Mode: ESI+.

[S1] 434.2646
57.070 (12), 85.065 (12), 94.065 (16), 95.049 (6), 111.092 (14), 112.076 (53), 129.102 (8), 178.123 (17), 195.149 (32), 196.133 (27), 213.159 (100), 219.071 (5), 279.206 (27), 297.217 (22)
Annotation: Likely formula C23H35N3O5 ([M+H]+, ion C23H36N3O5+). Estimated probability 0.82. Retention 3.9 min.
Fragment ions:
- 297.217: C16H29N2O3+
- 279.206: C16H27N2O2+
- 213.159: C11H21N2O2+
- 196.133: C11H18NO2+
- 195.149: C11H19N2O+
- 178.123: C11H16NO+
- 129.102: C6H13N2O+
- 112.076: C6H10NO+
- 111.092: C6H11N2+
- 95.049: C6H7O+
- 94.065: C6H8N+
- 85.065: C5H9O+
- 57.070: C4H9+

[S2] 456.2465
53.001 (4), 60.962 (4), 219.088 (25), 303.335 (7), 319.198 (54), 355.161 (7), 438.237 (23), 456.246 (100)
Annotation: Composition C23H35N3NaO5+; not identified further. Another ion of the same compound would help confirm this. Retention 3.9 min.

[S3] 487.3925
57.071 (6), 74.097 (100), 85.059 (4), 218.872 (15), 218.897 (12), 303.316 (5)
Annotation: By mass alone: 74.097 C4H12N+. Ranked ion formulas (unconfirmed): C27H55N2O3S+ (42% of fragment height). Retention 4.4 min.

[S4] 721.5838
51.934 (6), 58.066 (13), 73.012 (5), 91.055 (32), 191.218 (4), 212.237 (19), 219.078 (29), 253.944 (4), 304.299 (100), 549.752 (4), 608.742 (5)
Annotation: By mass alone: 91.055 C7H7+, 58.066 C3H8N+. Often a marker: 91.055 (benzyl or tropylium); isomers are possible. Retention 4.6 min.

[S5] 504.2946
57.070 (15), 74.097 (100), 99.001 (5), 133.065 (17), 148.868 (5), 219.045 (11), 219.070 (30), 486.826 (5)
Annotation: By mass alone: 133.065 C9H9O+, 74.097 C4H12N+. Retention 4.7 min.

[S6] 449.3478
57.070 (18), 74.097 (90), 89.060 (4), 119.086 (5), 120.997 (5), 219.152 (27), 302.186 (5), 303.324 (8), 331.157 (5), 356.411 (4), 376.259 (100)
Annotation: By mass alone: 119.086 C9H11+, 74.097 C4H12N+. Ranked ion formulas (unconfirmed): C25H45N4O3+ (53% of fragment height). Retention 4.8 min.

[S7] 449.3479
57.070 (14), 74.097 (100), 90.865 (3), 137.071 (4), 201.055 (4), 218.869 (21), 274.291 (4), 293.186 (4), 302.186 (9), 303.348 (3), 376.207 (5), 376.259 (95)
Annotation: Ranked ion formulas (unconfirmed): C25H45N4O3+ (65% of fragment height). Top candidate: [M+H]+ of C25H44N4O3. If C25H45N4O3+: assigned ions: 376.259 C21H34N3O3+, 74.097 C4H12N+, 57.070 C4H9+. Retention 4.9 min.

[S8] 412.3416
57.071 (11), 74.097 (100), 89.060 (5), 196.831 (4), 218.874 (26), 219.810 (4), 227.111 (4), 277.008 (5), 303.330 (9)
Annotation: Composition C24H46NO4+; not identified further. A better scan would help confirm this. Estimated probability 0.95. Retention 5.4 min.
Fragment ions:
- 74.097: C4H12N+
- 57.071: C4H9+

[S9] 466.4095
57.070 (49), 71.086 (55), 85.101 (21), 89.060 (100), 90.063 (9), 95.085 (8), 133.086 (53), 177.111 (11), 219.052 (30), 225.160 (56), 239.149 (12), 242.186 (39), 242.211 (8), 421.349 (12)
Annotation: [M+NH4]+ of C25H52O6; a weak lead is CCCCCCCCCCCCCCCOCCOCCOCCOCCOCCO or something close to it. Likely class: Organooxygen compounds. Estimated probability 0.52. Retention 5.7 min.
Structure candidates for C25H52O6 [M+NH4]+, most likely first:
- CCCCCCCCCCCCCCCOCCOCCOCCOCCOCCO: 52%
- not listed: 48%
Fragment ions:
- 242.211: C14H28NO2+
- 239.149: C10H23O6+
- 95.085: C7H11+
- 85.101: C6H13+
- 71.086: C5H11+
- 57.070: C4H9+

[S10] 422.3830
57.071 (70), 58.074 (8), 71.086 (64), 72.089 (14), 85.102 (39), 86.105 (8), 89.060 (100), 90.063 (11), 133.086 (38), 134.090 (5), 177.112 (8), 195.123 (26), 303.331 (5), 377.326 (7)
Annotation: [M+NH4]+ of C23H48O5; a weak lead is 2-[2-[2-(2-pentadecoxyethoxy)ethoxy]ethoxy]ethanol, CCCCCCCCCCCCCCCOCCOCCOCCOCCO or something close to it. Likely class: Organooxygen compounds. Estimated probability 0.58. Retention 5.7 min.
Structure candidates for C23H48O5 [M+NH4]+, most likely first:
- 2-[2-[2-(2-pentadecoxyethoxy)ethoxy]ethoxy]ethanol, CCCCCCCCCCCCCCCOCCOCCOCCOCCO: 58%
- not listed: 42%
Fragment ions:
- 377.326: C21H45O5+ loss of C2H7N
- 195.123: C8H19O5+
- 85.102: C6H13+
- 71.086: C5H11+
- 57.071: C4H9+

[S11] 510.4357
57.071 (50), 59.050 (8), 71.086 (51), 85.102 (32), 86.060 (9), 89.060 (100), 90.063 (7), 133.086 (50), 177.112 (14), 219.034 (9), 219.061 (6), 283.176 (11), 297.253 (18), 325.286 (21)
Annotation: [M+NH4]+ of C27H56O7; a weak lead is CCCCCCCCCCCCCCCOCCOCCOCCOCCOCCOCCO or something close to it. Likely class: Organooxygen compounds. Estimated probability 0.62. Retention 5.7 min.
Structure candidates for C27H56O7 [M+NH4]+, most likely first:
- CCCCCCCCCCCCCCCOCCOCCOCCOCCOCCOCCO: 62%
- not listed: 38%
Fragment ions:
- 283.176: C12H27O7+
- 85.102: C6H13+
- 71.086: C5H11+
- 59.050: C3H7O+
- 57.071: C4H9+

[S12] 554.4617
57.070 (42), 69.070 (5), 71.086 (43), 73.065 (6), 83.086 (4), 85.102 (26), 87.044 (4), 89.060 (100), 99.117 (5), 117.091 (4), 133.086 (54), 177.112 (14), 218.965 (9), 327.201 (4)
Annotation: [M+NH4]+ of C29H60O8; a weak lead is CCCCCCCCCCCCCCCOCCOCCOCCOCCOCCOCCOCCO or something close to it. Estimated probability 0.63. Retention 5.7 min.
Structure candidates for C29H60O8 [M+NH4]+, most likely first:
- CCCCCCCCCCCCCCCOCCOCCOCCOCCOCCOCCOCCO: 63%
- not listed: 37%
Fragment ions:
- 99.117: C7H15+
- 87.044: C4H7O2+
- 85.102: C6H13+
- 73.065: C4H9O+
- 71.086: C5H11+
- 69.070: C5H9+
- 57.070: C4H9+

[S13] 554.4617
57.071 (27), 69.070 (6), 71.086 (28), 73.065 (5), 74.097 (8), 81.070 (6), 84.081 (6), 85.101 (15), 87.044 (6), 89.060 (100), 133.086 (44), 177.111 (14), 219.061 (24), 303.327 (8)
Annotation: [M+NH4]+ of C29H60O8; a weak lead is CCCCCCCCCCCCCCCOCCOCCOCCOCCOCCOCCOCCO or something close to it. Likely class: Organooxygen compounds. Estimated probability 0.61. Retention 5.8 min.
Structure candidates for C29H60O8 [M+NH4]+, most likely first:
- CCCCCCCCCCCCCCCOCCOCCOCCOCCOCCOCCOCCO: 61%
- not listed: 39%
Fragment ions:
- 87.044: C4H7O2+
- 85.101: C6H13+
- 81.070: C6H9+
- 73.065: C4H9O+
- 71.086: C5H11+
- 69.070: C5H9+
- 57.071: C4H9+

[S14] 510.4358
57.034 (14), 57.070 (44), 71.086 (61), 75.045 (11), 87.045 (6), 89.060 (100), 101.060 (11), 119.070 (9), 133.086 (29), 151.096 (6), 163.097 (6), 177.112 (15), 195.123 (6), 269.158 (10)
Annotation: [M+NH4]+ of C27H56O7; a weak lead is CCCCCCCCCCCCCCCOCCOCCOCCOCCOCCOCCO or something close to it. Estimated probability 0.52. Retention 6.1 min.
Fragment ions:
- 195.123: C8H19O5+
- 163.097: C7H15O4+
- 151.096: C6H15O4+
- 119.070: C5H11O3+
- 101.060: C5H9O2+
- 87.045: C4H7O2+
- 75.045: C3H7O2+
- 71.086: C5H11+
- 57.070: C4H9+
- 57.034: C3H5O+

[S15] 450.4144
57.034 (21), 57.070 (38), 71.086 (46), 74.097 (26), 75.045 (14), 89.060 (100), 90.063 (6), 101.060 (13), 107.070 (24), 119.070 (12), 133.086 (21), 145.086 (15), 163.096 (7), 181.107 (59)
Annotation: Best ion formula, uncertain: C25H56NO5+. Estimated probability 0.82. Retention 6.1 min.
Fragment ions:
- 181.107: C7H17O5+
- 163.096: C7H15O4+
- 145.086: C7H13O3+
- 119.070: C5H11O3+
- 107.070: C4H11O3+
- 101.060: C5H9O2+
- 75.045: C3H7O2+
- 71.086: C5H11+
- 57.070: C4H9+
- 57.034: C3H5O+

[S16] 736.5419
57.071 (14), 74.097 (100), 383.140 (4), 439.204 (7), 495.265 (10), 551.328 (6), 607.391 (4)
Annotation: By mass alone: 74.097 C4H12N+. Ranked ion formulas (unconfirmed): C46H75NO4P+ (83% of fragment height). Retention 6.3 min.

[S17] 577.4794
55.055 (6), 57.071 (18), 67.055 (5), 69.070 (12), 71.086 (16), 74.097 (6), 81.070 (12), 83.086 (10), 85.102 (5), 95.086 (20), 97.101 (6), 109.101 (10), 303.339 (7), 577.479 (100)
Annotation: By mass alone: 109.101 C8H13+, 97.101 C7H13+, 95.086 C7H11+, 85.102 C6H13+, 83.086 C6H11+, 81.070 C6H9+, 74.097 C4H12N+, 71.086 C5H11+, 69.070 C5H9+, 67.055 C5H7+, 55.055 C4H7+. Retention 6.8 min.

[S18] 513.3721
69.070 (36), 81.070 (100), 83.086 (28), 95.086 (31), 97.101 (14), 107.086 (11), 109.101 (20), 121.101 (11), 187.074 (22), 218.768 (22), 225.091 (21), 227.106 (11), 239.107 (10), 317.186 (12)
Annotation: Likely formula C36H48O2 ([M+H]+, ion C36H49O2+). Estimated probability 0.77. Retention 6.8 min.
Structure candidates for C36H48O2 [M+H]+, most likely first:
- CC(C)=CCCC(C)=CCCC(C)=CCCC(C)=CCCC(C)=CCC1=C(C)C(=O)c2ccccc2C1=O: 43%
- not listed: 57%
Fragment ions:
- 239.107: C16H15O2+
- 227.106: C15H15O2+
- 225.091: C15H13O2+
- 121.101: C9H13+
- 109.101: C8H13+
- 107.086: C8H11+
- 97.101: C7H13+
- 95.086: C7H11+
- 83.086: C6H11+
- 81.070: C6H9+
- 69.070: C5H9+

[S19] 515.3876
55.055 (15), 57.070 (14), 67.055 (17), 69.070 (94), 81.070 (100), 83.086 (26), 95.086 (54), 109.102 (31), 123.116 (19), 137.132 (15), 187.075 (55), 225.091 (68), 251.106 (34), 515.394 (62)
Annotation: By mass alone: 109.102 C8H13+, 95.086 C7H11+, 83.086 C6H11+, 81.070 C6H9+, 69.070 C5H9+, 67.055 C5H7+, 55.055 C4H7+. Ranked ion formulas (unconfirmed): C28H55N2O4S+ (79% of fragment height). Retention 7.0 min.

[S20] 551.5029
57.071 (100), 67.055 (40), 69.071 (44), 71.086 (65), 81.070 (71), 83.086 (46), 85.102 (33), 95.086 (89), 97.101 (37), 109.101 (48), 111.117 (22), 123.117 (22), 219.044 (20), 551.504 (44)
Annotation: Best ion formula, uncertain: C35H67O4+. Retention 7.2 min.
Fragment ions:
- 551.504: precursor
- 123.117: C9H15+
- 111.117: C8H15+
- 109.101: C8H13+
- 97.101: C7H13+
- 95.086: C7H11+
- 85.102: C6H13+
- 83.086: C6H11+
- 81.070: C6H9+
- 71.086: C5H11+
- 69.071: C5H9+
- 67.055: C5H7+
- 57.071: C4H9+

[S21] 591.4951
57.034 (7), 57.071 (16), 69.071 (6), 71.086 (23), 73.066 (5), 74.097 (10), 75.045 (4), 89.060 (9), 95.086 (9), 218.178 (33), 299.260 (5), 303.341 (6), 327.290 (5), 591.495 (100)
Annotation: Composition C35H68NaO5+; not identified further. Likely class: Glycerolipids. A better scan would help confirm this. Estimated probability 0.97. Retention 7.4 min.
Fragment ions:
- 591.495: precursor
- 327.290: C20H39O3+
- 95.086: C7H11+
- 75.045: C3H7O2+
- 73.066: C4H9O+
- 71.086: C5H11+
- 69.071: C5H9+
- 57.071: C4H9+
- 57.034: C3H5O+

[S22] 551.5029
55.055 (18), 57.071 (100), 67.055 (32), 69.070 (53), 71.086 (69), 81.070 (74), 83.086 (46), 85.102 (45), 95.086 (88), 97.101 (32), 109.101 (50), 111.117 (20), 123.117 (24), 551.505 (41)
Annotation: Best ion formula, uncertain: C35H67O4+. Retention 7.4 min.
Fragment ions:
- 551.505: precursor
- 123.117: C9H15+
- 111.117: C8H15+
- 109.101: C8H13+
- 97.101: C7H13+
- 95.086: C7H11+
- 85.102: C6H13+
- 83.086: C6H11+
- 81.070: C6H9+
- 71.086: C5H11+
- 69.070: C5H9+
- 67.055: C5H7+
- 57.071: C4H9+
- 55.055: C4H7+

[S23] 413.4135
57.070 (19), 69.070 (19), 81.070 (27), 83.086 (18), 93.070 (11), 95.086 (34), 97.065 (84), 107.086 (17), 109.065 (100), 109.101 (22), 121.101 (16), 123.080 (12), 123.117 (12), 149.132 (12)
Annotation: Best ion formula, uncertain: C30H53+. The call may need more than this one scan. Retention 7.5 min.

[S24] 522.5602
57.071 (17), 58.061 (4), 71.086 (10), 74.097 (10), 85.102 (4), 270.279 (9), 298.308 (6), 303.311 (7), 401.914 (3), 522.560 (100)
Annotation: Likely formula C35H71NO ([M+H]+, ion C35H72NO+). A better scan would help confirm this. Estimated probability 0.79. Retention 7.6 min.
Fragment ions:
- 522.560: precursor
- 270.279: C17H36NO+
- 85.102: C6H13+
- 74.097: C4H12N+
- 71.086: C5H11+
- 57.071: C4H9+

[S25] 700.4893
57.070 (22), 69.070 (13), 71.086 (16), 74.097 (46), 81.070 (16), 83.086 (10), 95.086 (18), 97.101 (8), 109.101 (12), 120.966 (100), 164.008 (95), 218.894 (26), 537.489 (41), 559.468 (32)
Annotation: Composition C36H72NNaO8P+; not identified further. Likely class: Glycerophospholipids. Estimated probability 0.99. Retention 7.9 min.
Fragment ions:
- 537.489: C34H65O4+
- 164.008: C2H8NNaO4P+
- 109.101: C8H13+
- 97.101: C7H13+
- 95.086: C7H11+
- 83.086: C6H11+
- 81.070: C6H9+
- 74.097: C4H12N+
- 71.086: C5H11+
- 69.070: C5H9+
- 57.070: C4H9+

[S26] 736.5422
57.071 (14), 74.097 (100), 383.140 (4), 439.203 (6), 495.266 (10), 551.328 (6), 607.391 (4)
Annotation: By mass alone: 74.097 C4H12N+. Ranked ion formulas (unconfirmed): C46H75NO4P+ (81% of fragment height). Retention 7.9 min.

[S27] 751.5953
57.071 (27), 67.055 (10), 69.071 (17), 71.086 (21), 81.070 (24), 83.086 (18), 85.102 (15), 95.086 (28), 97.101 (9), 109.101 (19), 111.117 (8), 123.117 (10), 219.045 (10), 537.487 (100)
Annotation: [M+NH4]+ of C40H80NO8P; a weak lead is CCCCCCCCCCCCCCCCCC(=O)OCC(COP(=O)(O)OCN)OC(=O)CCCCCCCCCCCCCCCCC or something close to it. Estimated probability 0.51. Retention 7.9 min.
Fragment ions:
- 537.487: C34H65O4+
- 123.117: C9H15+
- 111.117: C8H15+
- 109.101: C8H13+
- 97.101: C7H13+
- 95.086: C7H11+
- 85.102: C6H13+
- 83.086: C6H11+
- 81.070: C6H9+
- 71.086: C5H11+
- 69.071: C5H9+
- 67.055: C5H7+
- 57.071: C4H9+

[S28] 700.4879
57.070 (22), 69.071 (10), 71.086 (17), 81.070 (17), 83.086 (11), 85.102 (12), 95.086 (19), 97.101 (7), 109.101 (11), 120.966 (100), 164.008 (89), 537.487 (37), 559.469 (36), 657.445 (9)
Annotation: Composition C36H72NNaO8P+; not identified further. Likely class: Glycerophospholipids. Estimated probability 0.99. Retention 8.1 min.
Fragment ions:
- 559.469: C34H64NaO4+
- 537.487: C32H66NaO4+
- 164.008: C2H8NNaO4P+
- 109.101: C8H13+
- 97.101: C7H13+
- 95.086: C7H11+
- 85.102: C6H13+
- 83.086: C6H11+
- 81.070: C6H9+
- 71.086: C5H11+
- 69.071: C5H9+
- 57.070: C4H9+

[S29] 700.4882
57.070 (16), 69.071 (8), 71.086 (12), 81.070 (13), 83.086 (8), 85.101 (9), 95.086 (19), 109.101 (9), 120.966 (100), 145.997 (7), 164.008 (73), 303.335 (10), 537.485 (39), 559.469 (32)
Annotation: Composition C36H72NNaO8P+; not identified further. Estimated probability 0.99. Retention 8.2 min.
Fragment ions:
- 559.469: C34H64NaO4+
- 537.485: C32H66NaO4+
- 164.008: C2H8NNaO4P+
- 145.997: C2H6NNaO3P+
- 109.101: C8H13+
- 95.086: C7H11+
- 85.101: C6H13+
- 83.086: C6H11+
- 81.070: C6H9+
- 71.086: C5H11+
- 69.071: C5H9+
- 57.070: C4H9+

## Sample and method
Organism: Streptomyces sp.
Instrument: Q Exactive HF
Study design: Non-targeted metabolomics of extracts from Streptomyces isolates, intended for natural product discovery in a teaching class. Extracts of several isolates are compared with a media blank and a QC mix.
This injection: method: high mass range acquisition
Dataset: Tuebingen Natural Product discover Class
Tags: Natural compounds, Streptomyces
Repository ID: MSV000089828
